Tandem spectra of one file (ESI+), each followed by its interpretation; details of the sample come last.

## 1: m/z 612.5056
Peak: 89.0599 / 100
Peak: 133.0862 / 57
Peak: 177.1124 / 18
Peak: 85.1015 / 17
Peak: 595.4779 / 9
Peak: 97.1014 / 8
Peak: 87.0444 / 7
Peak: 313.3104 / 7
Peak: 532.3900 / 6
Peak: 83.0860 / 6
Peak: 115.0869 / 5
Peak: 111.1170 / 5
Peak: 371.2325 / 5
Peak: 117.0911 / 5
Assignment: Tentatively CCCCCCCCCCCCCCCCOCCOCCOCCOCCOCCOCCOCCOCCO or a related isomer (C32H66O9, [M+NH4]+). Estimated probability 0.53. It comes off at 712 s.
Structure candidates for C32H66O9 [M+NH4]+, most likely first: CCCCCCCCCCCCCCCCOCCOCCOCCOCCOCCOCCOCCOCCO, p=0.53 | not listed, p=0.47
Annotated peaks: m/z 595.4779 C32H67O9+ | m/z 313.3104 C20H41O2+ | m/z 117.0911 C6H13O2+ | m/z 111.1170 C8H15+ | m/z 97.1014 C7H13+ | m/z 87.0444 C4H7O2+ | m/z 85.1015 C6H13+ | m/z 83.0860 C6H11+

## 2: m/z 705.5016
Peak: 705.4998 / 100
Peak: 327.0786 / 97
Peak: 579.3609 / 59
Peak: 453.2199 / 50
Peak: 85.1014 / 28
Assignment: Tentative composition C45H70O4P+. Estimated probability 0.67. It comes off at 712 s.
Structure candidates for C45H69O4P [M+H]+, most likely first: tris(2-nonylphenyl) phosphate, CCCCCCCCCc1ccccc1OP(=O)(Oc1ccccc1CCCCCCCCC)Oc1ccccc1CCCCCCCCC, p=0.09 | tris[2-(7-methyloctyl)phenyl] phosphate, CC(C)CCCCCCc1ccccc1OP(=O)(Oc1ccccc1CCCCCCC(C)C)Oc1ccccc1CCCCCCC(C)C, p=0.07 | tris(4-nonylphenyl) phosphate, CCCCCCCCCc1ccc(OP(=O)(Oc2ccc(CCCCCCCCC)cc2)Oc2ccc(CCCCCCCCC)cc2)cc1, p=0.07 | CCCCCCC(C)(C)c1ccc(OP(=O)(Oc2ccc(C(C)(C)CCCCCC)cc2)Oc2ccc(C(C)(C)CCCCCC)cc2)cc1 (in silico), p=0.04 | not listed, p=0.73
Annotated peaks: m/z 705.4998 precursor | m/z 579.3609 C36H52O4P+ | m/z 453.2199 C27H34O4P+ | m/z 327.0786 C18H16O4P+ | m/z 85.1014 C6H13+

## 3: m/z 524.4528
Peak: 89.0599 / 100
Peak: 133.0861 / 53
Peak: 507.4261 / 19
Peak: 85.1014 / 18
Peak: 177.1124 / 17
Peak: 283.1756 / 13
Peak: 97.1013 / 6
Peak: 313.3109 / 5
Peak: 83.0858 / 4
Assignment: Tentatively CCCCCCCCCCCCCCCCOCCOCCOCCOCCOCCOCCO or a related isomer (C28H58O7, [M+NH4]+). Estimated probability 0.57. It comes off at 713 s.
Structure candidates for C28H58O7 [M+NH4]+, most likely first: CCCCCCCCCCCCCCCCOCCOCCOCCOCCOCCOCCO, p=0.57 | not listed, p=0.43
Annotated peaks: m/z 507.4261 C28H59O7+ | m/z 283.1756 C12H27O7+ | m/z 97.1013 C7H13+ | m/z 85.1014 C6H13+ | m/z 83.0858 C6H11+

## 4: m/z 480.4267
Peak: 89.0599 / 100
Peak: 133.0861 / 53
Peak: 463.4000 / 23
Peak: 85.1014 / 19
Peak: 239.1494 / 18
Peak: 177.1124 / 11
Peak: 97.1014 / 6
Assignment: Tentatively 2-[2-[2-[2-(2-hexadecoxyethoxy)ethoxy]ethoxy]ethoxy]ethanol, CCCCCCCCCCCCCCCCOCCOCCOCCOCCOCCO or a related isomer (C26H54O6, [M+NH4]+). Class: Organooxygen compounds. Estimated probability 0.69. It comes off at 713 s.
Structure candidates for C26H54O6 [M+NH4]+, most likely first: 2-[2-[2-[2-(2-hexadecoxyethoxy)ethoxy]ethoxy]ethoxy]ethanol, CCCCCCCCCCCCCCCCOCCOCCOCCOCCOCCO, p=0.69 | not listed, p=0.31
Annotated peaks: m/z 463.4000 C26H55O6+ | m/z 239.1494 C10H23O6+ | m/z 97.1014 C7H13+ | m/z 85.1014 C6H13+

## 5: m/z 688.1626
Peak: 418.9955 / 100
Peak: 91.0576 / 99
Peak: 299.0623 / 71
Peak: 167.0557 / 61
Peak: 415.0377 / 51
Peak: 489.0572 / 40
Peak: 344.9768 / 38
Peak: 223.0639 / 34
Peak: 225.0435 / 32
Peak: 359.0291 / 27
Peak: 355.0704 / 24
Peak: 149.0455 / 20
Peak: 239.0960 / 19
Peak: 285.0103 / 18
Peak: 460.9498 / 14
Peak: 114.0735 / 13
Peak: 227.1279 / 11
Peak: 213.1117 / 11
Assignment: Reads as siloxane background ion. Estimated probability 0.95. It comes off at 714 s.

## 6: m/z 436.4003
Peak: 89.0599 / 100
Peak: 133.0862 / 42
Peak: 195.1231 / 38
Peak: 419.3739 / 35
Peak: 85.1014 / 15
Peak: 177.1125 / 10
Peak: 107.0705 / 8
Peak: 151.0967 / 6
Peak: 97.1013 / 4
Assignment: [M+NH4]+ of C24H50O5; probably 2-[2-[2-(2-hexadecoxyethoxy)ethoxy]ethoxy]ethanol, CCCCCCCCCCCCCCCCOCCOCCOCCOCCO or a near isomer. Class: Organooxygen compounds. Estimated probability 0.73. It comes off at 715 s.
Structure candidates for C24H50O5 [M+NH4]+, most likely first: 2-[2-[2-(2-hexadecoxyethoxy)ethoxy]ethoxy]ethanol, CCCCCCCCCCCCCCCCOCCOCCOCCOCCO, p=0.73 | not listed, p=0.27
Annotated peaks: m/z 419.3739 C24H51O5+ | m/z 195.1231 C8H19O5+ | m/z 151.0967 C6H15O4+ | m/z 107.0705 C4H11O3+ | m/z 97.1013 C7H13+ | m/z 85.1014 C6H13+

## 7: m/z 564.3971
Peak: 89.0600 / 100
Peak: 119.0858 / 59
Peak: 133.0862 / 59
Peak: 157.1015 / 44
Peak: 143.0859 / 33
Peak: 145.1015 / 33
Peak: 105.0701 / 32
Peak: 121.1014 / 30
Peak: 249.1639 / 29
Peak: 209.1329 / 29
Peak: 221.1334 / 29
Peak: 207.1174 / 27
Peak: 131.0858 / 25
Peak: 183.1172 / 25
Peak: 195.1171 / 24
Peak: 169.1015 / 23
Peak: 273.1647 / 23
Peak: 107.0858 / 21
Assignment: Fragments with one fitting formula: 169.1015 C13H13+, 157.1015 C12H13+, 145.1015 C11H13+, 143.0859 C11H11+, 131.0858 C10H11+, 121.1014 C9H13+, 119.0858 C9H11+, 107.0858 C8H11+, 105.0701 C8H9+, 89.0600 C4H9O2+. Commonly read as 89.0600 (polyethylene glycol unit), though other structures fit. It comes off at 717 s.

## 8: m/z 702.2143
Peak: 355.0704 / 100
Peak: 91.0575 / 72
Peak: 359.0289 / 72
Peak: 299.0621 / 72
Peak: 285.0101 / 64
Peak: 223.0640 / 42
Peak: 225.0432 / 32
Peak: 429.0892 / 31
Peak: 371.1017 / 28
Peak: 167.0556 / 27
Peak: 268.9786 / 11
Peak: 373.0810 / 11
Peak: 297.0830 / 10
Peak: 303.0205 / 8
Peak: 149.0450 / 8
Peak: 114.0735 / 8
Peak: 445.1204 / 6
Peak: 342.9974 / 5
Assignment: Reads as siloxane background ion. Estimated probability 0.95. It comes off at 719 s.

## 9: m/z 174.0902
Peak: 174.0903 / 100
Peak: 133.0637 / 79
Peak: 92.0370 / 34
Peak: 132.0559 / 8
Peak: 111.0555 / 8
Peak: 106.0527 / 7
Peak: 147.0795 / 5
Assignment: Fragments with one fitting formula: 132.0559 C7H6N3+. It comes off at 722 s.

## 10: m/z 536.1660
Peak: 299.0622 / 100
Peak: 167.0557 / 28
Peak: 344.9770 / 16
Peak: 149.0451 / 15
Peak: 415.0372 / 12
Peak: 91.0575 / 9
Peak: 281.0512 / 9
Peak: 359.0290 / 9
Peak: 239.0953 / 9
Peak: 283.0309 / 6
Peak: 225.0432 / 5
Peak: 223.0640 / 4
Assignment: Reads as siloxane background ion. Estimated probability 0.95. It comes off at 723 s.

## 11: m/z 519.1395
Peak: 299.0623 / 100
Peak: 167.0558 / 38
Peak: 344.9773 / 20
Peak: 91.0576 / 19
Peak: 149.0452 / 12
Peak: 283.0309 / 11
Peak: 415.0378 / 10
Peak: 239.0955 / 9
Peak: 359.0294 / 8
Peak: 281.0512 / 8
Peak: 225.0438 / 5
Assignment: Reads as siloxane background ion. Estimated probability 0.95. It comes off at 724 s.

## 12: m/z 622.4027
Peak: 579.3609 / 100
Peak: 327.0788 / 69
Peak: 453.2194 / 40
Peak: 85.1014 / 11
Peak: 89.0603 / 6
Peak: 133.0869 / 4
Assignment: Fragments with one fitting formula: 89.0603 C4H9O2+, 85.1014 C6H13+. Formula candidates: C38H57NO4P+ 0.17. It comes off at 728 s.

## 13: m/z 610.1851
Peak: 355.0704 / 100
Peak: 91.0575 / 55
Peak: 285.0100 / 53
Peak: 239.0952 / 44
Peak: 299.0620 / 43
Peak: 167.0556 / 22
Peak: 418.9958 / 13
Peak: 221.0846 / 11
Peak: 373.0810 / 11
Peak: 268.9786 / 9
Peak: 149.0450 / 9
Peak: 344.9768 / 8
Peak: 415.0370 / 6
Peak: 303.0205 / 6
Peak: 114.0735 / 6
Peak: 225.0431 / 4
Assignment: Reads as siloxane background ion. Estimated probability 0.95. It comes off at 729 s.

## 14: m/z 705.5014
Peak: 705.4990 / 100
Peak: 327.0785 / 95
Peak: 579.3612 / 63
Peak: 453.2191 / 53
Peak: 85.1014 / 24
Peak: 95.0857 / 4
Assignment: Tentative composition C45H70O4P+. Estimated probability 0.67. It comes off at 734 s.
Structure candidates for C45H69O4P [M+H]+, most likely first: tris(2-nonylphenyl) phosphate, CCCCCCCCCc1ccccc1OP(=O)(Oc1ccccc1CCCCCCCCC)Oc1ccccc1CCCCCCCCC, p=0.09 | tris[2-(7-methyloctyl)phenyl] phosphate, CC(C)CCCCCCc1ccccc1OP(=O)(Oc1ccccc1CCCCCCC(C)C)Oc1ccccc1CCCCCCC(C)C, p=0.07 | tris(4-nonylphenyl) phosphate, CCCCCCCCCc1ccc(OP(=O)(Oc2ccc(CCCCCCCCC)cc2)Oc2ccc(CCCCCCCCC)cc2)cc1, p=0.07 | CCCCCCC(C)(C)c1ccc(OP(=O)(Oc2ccc(C(C)(C)CCCCCC)cc2)Oc2ccc(C(C)(C)CCCCCC)cc2)cc1 (in silico), p=0.04 | not listed, p=0.73
Annotated peaks: m/z 705.4990 precursor | m/z 579.3612 C36H52O4P+ | m/z 453.2191 C27H34O4P+ | m/z 327.0785 C18H16O4P+ | m/z 95.0857 C7H11+ | m/z 85.1014 C6H13+

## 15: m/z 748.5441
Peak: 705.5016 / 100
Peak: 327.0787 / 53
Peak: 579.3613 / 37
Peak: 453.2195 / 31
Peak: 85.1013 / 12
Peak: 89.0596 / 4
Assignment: Fragments with one fitting formula: 85.1013 C6H13+. Formula candidates: C47H75NO4P+ 0.15. It comes off at 734 s.

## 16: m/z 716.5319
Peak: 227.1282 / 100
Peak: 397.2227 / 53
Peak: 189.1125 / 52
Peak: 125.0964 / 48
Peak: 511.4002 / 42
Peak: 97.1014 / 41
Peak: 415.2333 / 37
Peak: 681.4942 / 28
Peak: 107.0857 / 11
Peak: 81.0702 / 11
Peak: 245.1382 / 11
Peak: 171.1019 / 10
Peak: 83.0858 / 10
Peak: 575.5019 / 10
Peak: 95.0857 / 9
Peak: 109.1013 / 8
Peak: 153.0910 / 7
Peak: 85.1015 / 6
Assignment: Tentative composition C39H74NO10+. It comes off at 735 s.
Annotated peaks: m/z 681.4942 C39H69O9+ | m/z 511.4002 C30H55O6+ | m/z 415.2333 C21H35O8+ | m/z 245.1382 C12H21O5+ | m/z 227.1282 C12H19O4+ | m/z 189.1125 C9H17O4+ | m/z 171.1019 C9H15O3+ | m/z 153.0910 C9H13O2+ | m/z 125.0964 C8H13O+ | m/z 109.1013 C8H13+ | m/z 107.0857 C8H11+ | m/z 97.1014 C7H13+ | m/z 95.0857 C7H11+ | m/z 85.1015 C6H13+ | m/z 83.0858 C6H11+ | m/z 81.0702 C6H9+

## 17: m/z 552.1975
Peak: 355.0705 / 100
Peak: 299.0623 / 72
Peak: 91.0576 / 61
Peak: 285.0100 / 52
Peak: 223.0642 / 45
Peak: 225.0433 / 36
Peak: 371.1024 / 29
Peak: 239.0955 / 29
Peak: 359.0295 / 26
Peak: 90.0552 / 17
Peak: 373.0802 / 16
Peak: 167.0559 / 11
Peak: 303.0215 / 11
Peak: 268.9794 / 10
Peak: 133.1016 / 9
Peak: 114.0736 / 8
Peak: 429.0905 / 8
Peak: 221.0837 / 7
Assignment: Reads as siloxane background ion. Estimated probability 0.95. It comes off at 740 s.

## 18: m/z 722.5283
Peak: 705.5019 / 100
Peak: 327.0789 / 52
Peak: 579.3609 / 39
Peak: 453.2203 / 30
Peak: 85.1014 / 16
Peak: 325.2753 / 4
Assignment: Tentative composition C45H73NO4P+. Estimated probability 0.51. It comes off at 741 s.
Structure candidates for C45H69O4P [M+NH4]+, most likely first: tris(4-nonylphenyl) phosphate, CCCCCCCCCc1ccc(OP(=O)(Oc2ccc(CCCCCCCCC)cc2)Oc2ccc(CCCCCCCCC)cc2)cc1, p=0.20 | tris(2-nonylphenyl) phosphate, CCCCCCCCCc1ccccc1OP(=O)(Oc1ccccc1CCCCCCCCC)Oc1ccccc1CCCCCCCCC, p=0.05 | (3-nonylphenyl) bis(4-nonylphenyl) phosphate, CCCCCCCCCc1ccc(OP(=O)(Oc2ccc(CCCCCCCCC)cc2)Oc2cccc(CCCCCCCCC)c2)cc1, p=0.03 | CC(C)CCCCCCc1ccc(OP(=O)(Oc2ccc(CCCCCCC(C)C)cc2)Oc2ccc(CCCCCCC(C)C)cc2)cc1 (in silico), p=0.03 | not listed, p=0.69
Annotated peaks: m/z 705.5019 C45H70O4P+ | m/z 579.3609 C36H52O4P+ | m/z 453.2203 C27H34O4P+ | m/z 327.0789 C18H16O4P+ | m/z 85.1014 C6H13+

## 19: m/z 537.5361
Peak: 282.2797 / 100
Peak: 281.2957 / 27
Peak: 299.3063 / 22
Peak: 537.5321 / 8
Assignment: [M+H]+ of C34H68N2O2; probably N-[2-(hexadecanoylamino)ethyl]hexadecanamide, CCCCCCCCCCCCCCCC(=O)NCCNC(=O)CCCCCCCCCCCCCCC or a near isomer. Class: Fatty Acyls. Estimated probability 0.73. It comes off at 742 s.
Structure candidates for C34H68N2O2 [M+H]+, most likely first: N-[2-(hexadecanoylamino)ethyl]hexadecanamide, CCCCCCCCCCCCCCCC(=O)NCCNC(=O)CCCCCCCCCCCCCCC, p=0.73 | 2-hexyl-N-[2-(2-hexyldecanoylamino)ethyl]decanamide, CCCCCCCCC(CCCCCC)C(=O)NCCNC(=O)C(CCCCCC)CCCCCCCC, p=0.04 | not listed, p=0.23
Annotated peaks: m/z 537.5321 precursor | m/z 299.3063 C18H39N2O+ | m/z 282.2797 C18H36NO+ | m/z 281.2957 C18H37N2+

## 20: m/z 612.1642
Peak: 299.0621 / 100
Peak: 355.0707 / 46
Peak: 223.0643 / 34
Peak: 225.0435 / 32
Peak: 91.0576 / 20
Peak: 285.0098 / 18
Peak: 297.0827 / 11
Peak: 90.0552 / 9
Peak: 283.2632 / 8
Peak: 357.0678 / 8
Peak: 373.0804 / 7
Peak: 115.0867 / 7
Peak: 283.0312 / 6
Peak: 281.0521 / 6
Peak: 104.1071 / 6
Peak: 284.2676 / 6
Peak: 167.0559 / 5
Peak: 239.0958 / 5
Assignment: Reads as siloxane background ion. Estimated probability 0.95. It comes off at 745 s.

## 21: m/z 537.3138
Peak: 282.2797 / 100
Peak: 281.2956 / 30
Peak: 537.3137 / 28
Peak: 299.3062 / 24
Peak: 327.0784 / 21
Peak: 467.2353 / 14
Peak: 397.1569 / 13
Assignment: Tentative composition C33H46O4P+. Some main peaks are unassigned, so the spectrum may be mixed. It comes off at 746 s.

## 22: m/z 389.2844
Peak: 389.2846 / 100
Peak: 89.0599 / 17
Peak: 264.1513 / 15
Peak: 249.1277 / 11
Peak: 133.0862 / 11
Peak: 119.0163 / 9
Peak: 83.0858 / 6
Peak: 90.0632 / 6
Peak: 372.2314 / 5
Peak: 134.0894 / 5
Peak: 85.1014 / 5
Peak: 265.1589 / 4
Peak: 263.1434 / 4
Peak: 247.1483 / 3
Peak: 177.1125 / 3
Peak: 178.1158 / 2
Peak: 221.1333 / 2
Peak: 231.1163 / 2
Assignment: Ion C28H37O+, likely [M+H]+ of C28H36O; structure open. It comes off at 750 s.

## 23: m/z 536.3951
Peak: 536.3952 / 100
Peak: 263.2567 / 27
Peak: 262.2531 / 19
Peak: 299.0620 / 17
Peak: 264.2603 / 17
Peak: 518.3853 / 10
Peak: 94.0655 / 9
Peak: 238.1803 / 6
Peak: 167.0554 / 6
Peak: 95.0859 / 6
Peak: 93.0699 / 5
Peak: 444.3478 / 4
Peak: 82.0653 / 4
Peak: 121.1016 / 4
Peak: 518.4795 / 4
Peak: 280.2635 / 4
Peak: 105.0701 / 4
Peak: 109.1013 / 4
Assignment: Losses from the precursor: H2O to 518.3853. Fragments with one fitting formula: 121.1016 C9H13+, 109.1013 C8H13+, 105.0701 C8H9+, 95.0859 C7H11+, 94.0655 C6H8N+, 93.0699 C7H9+, 82.0653 C5H8N+. It comes off at 753 s.

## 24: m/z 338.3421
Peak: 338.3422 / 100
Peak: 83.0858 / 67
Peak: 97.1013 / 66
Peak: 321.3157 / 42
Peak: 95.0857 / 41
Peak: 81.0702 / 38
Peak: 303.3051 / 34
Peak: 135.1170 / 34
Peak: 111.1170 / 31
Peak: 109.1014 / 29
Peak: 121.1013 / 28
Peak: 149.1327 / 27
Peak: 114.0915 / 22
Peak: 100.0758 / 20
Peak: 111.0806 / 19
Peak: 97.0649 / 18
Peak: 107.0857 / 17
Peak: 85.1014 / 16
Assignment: Ion C22H44NO+, likely [M+H]+ of C22H43NO; structure open. Estimated probability 0.98. It comes off at 756 s.
Annotated peaks: m/z 338.3422 precursor | m/z 321.3157 C22H41O+ | m/z 303.3051 C22H39+ | m/z 149.1327 C11H17+ | m/z 135.1170 C10H15+ | m/z 121.1013 C9H13+ | m/z 114.0915 C6H12NO+ | m/z 111.1170 C8H15+ | m/z 111.0806 C7H11O+ | m/z 109.1014 C8H13+ | m/z 107.0857 C8H11+ | m/z 100.0758 C5H10NO+ | m/z 97.1013 C7H13+ | m/z 97.0649 C6H9O+ | m/z 95.0857 C7H11+ | m/z 85.1014 C6H13+ | m/z 83.0858 C6H11+ | m/z 81.0702 C6H9+

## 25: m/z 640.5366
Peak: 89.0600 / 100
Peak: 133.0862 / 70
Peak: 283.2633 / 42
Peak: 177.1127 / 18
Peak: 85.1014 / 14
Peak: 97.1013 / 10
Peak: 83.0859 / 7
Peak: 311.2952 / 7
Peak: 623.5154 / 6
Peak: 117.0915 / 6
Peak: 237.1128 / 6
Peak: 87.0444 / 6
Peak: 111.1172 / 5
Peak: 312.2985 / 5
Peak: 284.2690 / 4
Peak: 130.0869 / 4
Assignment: Tentatively CCCCCCCCCCCCCCCCCCOCCOCCOCCOCCOCCOCCOCCOCCO or a related isomer (C34H70O9, [M+NH4]+). Class: Organooxygen compounds. Estimated probability 0.52. It comes off at 758 s.
Structure candidates for C34H70O9 [M+NH4]+, most likely first: CCCCCCCCCCCCCCCCCCOCCOCCOCCOCCOCCOCCOCCOCCO, p=0.37 | not listed, p=0.63
Annotated peaks: m/z 311.2952 C20H39O2+ | m/z 283.2633 C18H35O2+ | m/z 237.1128 C13H17O4+ | m/z 117.0915 C6H13O2+ | m/z 111.1172 C8H15+ | m/z 97.1013 C7H13+ | m/z 87.0444 C4H7O2+ | m/z 85.1014 C6H13+ | m/z 83.0859 C6H11+

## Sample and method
Source given for the study: environmental samples
Acquired on: Q Exactive
Study design: Non-targeted LC-MS/MS of solid-phase extracted (PPL) dissolved organic matter from coastal water and sea spray aerosol filters near the polluted river, compared with a reference pier site. The study asks whether anthropogenic chemicals and bacteria from coastal water pollution transfer to coastal aerosol.
Material: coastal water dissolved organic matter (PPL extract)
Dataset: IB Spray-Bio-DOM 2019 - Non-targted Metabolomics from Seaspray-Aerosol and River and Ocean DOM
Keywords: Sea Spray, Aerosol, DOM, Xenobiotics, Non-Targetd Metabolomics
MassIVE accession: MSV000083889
